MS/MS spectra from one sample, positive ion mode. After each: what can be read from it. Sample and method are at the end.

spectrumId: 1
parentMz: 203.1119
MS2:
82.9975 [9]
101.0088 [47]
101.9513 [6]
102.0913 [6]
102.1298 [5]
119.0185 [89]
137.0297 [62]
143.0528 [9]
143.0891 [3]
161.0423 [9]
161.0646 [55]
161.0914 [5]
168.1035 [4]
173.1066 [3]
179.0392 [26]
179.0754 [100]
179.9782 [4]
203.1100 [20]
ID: Reads as magnesium adduct ion (MgC8H19O4+). This scan alone may not settle the call. Elutes at 17.8 min.

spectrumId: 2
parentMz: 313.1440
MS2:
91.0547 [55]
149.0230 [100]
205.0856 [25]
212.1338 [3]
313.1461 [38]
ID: [M+H]+ of C19H20O4; probably Benzyl butyl phthalate, CCCCOC(=O)c1ccccc1C(=O)OCc1ccccc1 or a near isomer. Likely class: Benzene and substituted derivatives. Elutes at 18.0 min.
Peaks:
  313.1461 C19H21O4+ precursor
  205.0856 C12H13O3+
  149.0230 C8H5O3+
  91.0547 C7H7+
Chance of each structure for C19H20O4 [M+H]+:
  45% Benzyl butyl phthalate, CCCCOC(=O)c1ccccc1C(=O)OCc1ccccc1
  55% other

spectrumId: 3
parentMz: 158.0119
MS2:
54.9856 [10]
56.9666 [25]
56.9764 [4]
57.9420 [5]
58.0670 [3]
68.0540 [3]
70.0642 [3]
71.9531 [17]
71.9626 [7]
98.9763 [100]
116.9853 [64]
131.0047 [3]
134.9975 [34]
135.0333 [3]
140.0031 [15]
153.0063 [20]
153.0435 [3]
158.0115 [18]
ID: Reads as calcium adduct ion (CaC4H8NO3+). Elutes at 18.0 min.

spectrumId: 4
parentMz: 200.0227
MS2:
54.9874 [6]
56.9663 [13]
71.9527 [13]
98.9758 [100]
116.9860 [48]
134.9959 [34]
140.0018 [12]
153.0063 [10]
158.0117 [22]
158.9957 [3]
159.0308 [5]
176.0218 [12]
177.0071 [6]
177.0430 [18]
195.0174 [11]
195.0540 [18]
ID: Reads as calcium adduct ion (CaC6H10NO4+). Elutes at 18.1 min.

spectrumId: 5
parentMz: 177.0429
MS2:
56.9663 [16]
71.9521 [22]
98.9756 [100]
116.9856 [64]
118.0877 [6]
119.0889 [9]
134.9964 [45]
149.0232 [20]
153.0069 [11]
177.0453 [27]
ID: Reads as calcium adduct ion (CaC5H13O4+). This scan alone may not settle the call. Elutes at 18.1 min.

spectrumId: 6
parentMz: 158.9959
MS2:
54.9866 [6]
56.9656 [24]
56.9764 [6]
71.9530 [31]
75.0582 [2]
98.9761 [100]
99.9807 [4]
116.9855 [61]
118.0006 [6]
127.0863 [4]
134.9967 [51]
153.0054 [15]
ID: Likely inorganic or metal-containing ion. Elutes at 18.2 min.

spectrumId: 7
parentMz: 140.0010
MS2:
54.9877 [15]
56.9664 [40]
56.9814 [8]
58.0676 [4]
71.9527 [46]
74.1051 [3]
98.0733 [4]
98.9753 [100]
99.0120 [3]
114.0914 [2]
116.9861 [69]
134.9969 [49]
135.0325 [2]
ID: Likely inorganic or metal-containing ion. Elutes at 18.3 min.

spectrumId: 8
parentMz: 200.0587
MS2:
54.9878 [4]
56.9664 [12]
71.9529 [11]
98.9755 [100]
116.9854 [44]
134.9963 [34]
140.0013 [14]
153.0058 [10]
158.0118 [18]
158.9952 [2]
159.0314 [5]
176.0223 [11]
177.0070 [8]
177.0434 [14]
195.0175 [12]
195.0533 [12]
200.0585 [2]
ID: Reads as calcium adduct ion (CaC7H14NO3+). Elutes at 18.3 min.

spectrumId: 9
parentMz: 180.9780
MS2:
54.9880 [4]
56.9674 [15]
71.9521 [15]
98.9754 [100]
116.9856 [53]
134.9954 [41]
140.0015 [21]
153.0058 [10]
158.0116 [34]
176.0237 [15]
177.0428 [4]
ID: Reads as calcium adduct ion (CaC4H6O4Na+). Elutes at 18.4 min.

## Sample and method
Organism or sample type: Mus musculus
Preparation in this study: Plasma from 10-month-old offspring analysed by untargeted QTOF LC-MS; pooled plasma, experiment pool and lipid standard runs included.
Treatment: maternal Western diet plus BPA
Time: 10 months
Material: plasma
Dataset: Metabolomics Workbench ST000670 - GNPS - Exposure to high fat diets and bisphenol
